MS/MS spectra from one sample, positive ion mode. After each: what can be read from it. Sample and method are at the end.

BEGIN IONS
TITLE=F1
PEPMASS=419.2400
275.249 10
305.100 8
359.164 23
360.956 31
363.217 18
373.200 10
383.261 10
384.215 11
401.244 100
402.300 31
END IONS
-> Best ion formula, uncertain: C22H36NaO6+. Observed at 10.0 min.

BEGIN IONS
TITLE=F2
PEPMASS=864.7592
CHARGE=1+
95.085 63 C7H11+
109.101 44 C8H13+
121.101 36 C9H13+
123.117 29 C9H15+
315.193 52
519.440 100 C33H59O4+
551.504 32 C35H67O4+
565.482 57 C35H65O5+
577.519 60 C37H69O4+
591.498 94 C37H67O5+
END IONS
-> Best ion formula, uncertain: C53H102NO7+. Observed at 25.8 min.

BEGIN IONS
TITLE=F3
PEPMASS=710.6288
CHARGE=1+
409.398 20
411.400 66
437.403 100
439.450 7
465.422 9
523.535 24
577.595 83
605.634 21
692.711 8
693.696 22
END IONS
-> Ion formula C43H84NO6+; adduct and structure open. A better scan would help confirm this. Observed at 25.6 min.

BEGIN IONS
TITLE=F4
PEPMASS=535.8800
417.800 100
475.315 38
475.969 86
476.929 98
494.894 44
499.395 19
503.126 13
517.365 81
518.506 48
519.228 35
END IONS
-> Reads as inorganic or metal-containing ion. A better scan would help confirm this. Observed at 7.2 min.

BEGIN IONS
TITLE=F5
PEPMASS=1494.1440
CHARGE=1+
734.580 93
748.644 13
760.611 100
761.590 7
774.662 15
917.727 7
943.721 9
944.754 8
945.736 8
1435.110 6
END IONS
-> Best ion formula, uncertain: C80H164N2NaO16P2+. This ion alone may not settle the call. Much of the strong signal is not assigned to this ion. Observed at 20.4 min.

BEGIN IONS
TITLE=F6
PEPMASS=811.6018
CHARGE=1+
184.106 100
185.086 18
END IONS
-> Best ion formula, uncertain: C46H85NO8P+. What was isolated is the M+1 isotope of that ion. Observed at 19.8 min.

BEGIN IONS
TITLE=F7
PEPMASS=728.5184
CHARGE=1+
146.982 100 C2H5NaO4P+
413.207 4 C19H35NaO6P+
441.238 4
523.472 54 C33H63O4+
543.495 4
544.497 10
545.453 52 C33H62NaO4+
668.488 4
669.443 15 C35H67NaO8P+ (loss of C3H9N)
728.517 6 C38H76NNaO8P+ precursor
END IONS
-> Ion C38H76NNaO8P+, likely [M+Na]+ of C38H76NO8P; structure open. Likely class: Glycerophospholipids. Observed at 18.2 min.

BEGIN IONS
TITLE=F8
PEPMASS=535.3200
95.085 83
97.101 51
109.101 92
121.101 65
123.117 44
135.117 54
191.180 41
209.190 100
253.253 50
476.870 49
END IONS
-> Low-mass fragments fit 135.117 C10H15+, 123.117 C9H15+, 121.101 C9H13+, 109.101 C8H13+, 97.101 C7H13+, 95.085 C7H11+. Formula candidates: C37H43O3+ (88% of fragment height). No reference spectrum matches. Observed at 13.5 min.

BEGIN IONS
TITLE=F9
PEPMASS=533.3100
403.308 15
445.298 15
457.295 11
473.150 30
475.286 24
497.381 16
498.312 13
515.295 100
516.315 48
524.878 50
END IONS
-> Best ion formula, uncertain: C30H45O8+. Observed at 14.4 min.

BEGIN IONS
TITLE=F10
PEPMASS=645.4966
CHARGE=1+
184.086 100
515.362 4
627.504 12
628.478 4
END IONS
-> Best ion formula, uncertain: C35H70N2O6P+. Observed at 11.8 min.

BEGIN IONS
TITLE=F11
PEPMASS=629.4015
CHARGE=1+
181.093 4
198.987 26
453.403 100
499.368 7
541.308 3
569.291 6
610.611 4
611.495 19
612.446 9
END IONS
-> Ion formula C35H58NaO8+; adduct and structure open. A better scan would help confirm this. Observed at 9.8 min.

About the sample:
Organism: Homo sapiens
Mass spectrometer: LTQ Velos ETD
Material: blood plasma
Clinical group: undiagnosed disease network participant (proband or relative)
Method: LC-MS/MS lipidomics, positive mode
Data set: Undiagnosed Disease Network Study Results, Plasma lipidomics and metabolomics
